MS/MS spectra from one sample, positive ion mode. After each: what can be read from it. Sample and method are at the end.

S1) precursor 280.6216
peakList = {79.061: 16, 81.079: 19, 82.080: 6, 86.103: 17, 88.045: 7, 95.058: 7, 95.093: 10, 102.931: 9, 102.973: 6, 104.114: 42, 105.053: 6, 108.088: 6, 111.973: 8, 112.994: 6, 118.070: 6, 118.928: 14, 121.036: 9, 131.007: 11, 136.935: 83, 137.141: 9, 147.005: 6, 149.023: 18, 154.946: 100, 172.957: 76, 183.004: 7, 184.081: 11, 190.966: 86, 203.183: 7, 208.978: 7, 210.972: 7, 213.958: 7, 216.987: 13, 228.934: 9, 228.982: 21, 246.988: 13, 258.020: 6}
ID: Likely inorganic or metal-containing ion. Observed at 227 s.

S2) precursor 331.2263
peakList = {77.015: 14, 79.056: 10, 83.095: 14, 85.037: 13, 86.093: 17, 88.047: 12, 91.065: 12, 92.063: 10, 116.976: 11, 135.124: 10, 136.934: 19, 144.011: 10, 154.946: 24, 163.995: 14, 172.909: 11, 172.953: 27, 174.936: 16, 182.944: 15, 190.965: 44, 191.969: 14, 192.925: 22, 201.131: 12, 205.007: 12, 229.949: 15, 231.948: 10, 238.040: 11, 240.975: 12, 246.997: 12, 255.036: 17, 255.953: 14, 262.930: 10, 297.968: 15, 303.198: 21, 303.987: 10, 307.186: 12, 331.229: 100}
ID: Mass differences fit C2H4 to 303.198. Observed at 242 s.

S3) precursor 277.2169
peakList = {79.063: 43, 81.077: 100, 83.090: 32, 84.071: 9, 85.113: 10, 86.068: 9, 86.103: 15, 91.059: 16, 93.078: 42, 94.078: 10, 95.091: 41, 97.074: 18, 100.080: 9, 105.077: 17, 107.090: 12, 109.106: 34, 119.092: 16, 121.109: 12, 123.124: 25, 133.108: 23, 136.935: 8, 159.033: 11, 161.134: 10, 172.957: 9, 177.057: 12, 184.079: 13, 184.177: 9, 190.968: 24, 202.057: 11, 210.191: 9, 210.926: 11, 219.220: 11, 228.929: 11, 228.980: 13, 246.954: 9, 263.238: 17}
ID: Best ion formula, uncertain: C18H29O2+. The call may need more than this one scan. Some main peaks are unassigned, so the spectrum may be mixed. Observed at 245 s.

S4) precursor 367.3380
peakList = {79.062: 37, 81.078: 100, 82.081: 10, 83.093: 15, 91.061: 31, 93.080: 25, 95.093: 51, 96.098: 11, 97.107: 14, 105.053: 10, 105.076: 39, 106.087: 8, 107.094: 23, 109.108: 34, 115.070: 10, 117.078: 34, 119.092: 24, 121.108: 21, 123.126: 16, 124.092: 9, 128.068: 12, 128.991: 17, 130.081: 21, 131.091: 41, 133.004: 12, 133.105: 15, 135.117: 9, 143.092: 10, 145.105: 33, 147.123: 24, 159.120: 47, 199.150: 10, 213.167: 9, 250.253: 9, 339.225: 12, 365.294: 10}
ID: No annotation. Observed at 261 s.

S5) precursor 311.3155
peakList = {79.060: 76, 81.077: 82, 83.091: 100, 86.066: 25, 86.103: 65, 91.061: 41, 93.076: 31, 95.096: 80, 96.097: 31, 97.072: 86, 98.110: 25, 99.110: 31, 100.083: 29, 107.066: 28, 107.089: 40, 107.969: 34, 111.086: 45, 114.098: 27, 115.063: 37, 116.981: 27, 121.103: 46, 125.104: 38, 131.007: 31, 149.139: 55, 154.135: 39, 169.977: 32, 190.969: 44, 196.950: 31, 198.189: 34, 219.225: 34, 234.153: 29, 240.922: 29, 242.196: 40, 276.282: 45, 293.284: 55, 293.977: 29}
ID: Unassigned. Observed at 265 s.

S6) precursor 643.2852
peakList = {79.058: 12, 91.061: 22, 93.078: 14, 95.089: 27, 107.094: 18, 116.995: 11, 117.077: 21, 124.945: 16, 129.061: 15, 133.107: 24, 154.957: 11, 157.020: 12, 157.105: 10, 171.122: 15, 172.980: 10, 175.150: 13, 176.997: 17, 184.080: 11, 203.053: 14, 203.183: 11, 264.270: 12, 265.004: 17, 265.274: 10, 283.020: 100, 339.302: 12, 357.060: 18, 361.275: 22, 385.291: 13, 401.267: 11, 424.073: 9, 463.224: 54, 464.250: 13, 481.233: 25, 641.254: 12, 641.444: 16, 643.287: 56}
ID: Tentatively the lipid LPI 20:4 (C29H49O12P, [M+Na]+). Another ion of the same compound would help confirm this. Observed at 267 s.
Peak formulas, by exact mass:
  175.150 C13H19+
  203.053 C6H12NaO6+
  463.224 C23H37NaO6P+
  643.287 precursor

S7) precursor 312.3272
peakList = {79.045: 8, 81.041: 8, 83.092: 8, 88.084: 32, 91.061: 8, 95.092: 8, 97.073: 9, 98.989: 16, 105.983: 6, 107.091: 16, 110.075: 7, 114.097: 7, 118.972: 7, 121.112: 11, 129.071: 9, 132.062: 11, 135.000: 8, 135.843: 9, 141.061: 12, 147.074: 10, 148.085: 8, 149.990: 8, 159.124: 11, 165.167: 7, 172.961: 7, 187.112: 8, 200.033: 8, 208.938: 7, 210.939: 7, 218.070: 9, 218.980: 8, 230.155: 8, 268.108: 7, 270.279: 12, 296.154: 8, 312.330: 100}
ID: Unassigned. Observed at 270 s.

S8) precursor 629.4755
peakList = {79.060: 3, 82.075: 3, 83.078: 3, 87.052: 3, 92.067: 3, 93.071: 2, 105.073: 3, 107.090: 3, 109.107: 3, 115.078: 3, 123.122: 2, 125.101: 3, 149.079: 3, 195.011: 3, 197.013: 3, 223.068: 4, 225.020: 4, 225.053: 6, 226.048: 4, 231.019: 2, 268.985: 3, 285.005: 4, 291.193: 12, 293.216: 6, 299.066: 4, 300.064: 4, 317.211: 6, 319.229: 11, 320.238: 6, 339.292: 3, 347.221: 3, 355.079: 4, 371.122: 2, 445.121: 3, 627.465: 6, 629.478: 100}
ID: No annotation. Observed at 305 s.

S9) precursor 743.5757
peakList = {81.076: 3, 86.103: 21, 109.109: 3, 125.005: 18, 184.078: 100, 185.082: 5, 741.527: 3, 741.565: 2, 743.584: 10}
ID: Tentatively the lipid PC O-34:3 (C42H80NO7P, [M+H]+). What was isolated is the M+1 isotope of that ion. Observed at 308 s.

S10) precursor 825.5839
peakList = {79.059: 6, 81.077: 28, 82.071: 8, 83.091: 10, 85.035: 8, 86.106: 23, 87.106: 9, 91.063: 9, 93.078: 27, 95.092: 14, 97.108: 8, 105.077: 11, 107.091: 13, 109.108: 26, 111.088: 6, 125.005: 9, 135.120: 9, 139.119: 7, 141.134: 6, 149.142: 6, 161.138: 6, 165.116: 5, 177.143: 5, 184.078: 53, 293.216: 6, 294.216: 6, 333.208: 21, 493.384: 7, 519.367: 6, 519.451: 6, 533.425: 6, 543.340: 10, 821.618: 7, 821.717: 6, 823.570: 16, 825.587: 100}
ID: No confident match or formula. Observed at 318 s.

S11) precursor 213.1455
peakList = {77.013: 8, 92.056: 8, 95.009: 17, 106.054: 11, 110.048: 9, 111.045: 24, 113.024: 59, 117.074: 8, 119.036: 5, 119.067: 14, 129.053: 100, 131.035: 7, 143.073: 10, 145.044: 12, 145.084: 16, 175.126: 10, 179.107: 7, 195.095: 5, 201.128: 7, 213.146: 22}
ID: Mass differences fit C5H8 to 145.084. Observed at 350 s.

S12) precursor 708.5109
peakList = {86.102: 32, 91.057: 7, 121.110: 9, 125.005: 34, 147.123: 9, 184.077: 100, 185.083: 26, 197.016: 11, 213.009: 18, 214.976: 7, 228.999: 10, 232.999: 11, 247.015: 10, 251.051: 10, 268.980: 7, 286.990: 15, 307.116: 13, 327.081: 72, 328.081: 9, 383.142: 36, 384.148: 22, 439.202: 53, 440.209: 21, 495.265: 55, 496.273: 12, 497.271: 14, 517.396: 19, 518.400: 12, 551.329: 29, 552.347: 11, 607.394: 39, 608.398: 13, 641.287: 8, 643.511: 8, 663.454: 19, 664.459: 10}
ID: Mass differences fit C2H7N to 663.454. Observed at 367 s.

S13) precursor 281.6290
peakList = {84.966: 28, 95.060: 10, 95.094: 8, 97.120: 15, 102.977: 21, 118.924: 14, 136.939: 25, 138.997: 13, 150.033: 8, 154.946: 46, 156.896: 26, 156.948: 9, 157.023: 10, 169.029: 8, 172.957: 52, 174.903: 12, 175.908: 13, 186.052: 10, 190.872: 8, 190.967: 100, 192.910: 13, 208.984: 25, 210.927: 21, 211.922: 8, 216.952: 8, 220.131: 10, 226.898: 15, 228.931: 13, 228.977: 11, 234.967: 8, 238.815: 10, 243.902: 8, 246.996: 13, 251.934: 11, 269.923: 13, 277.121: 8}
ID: Likely inorganic or metal-containing ion. This scan alone may not settle the call. Observed at 388 s.

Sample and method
Instrument: impact
Preparation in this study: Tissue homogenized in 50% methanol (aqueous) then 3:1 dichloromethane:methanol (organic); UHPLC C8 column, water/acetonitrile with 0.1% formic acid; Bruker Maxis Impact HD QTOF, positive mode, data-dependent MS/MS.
Method: aqueous extract, LC-MS positive
Run type: pooled QC
Dataset: Leishmania major ear infection Apr 2017
Keywords: cutaneous leishmaniasis, ear
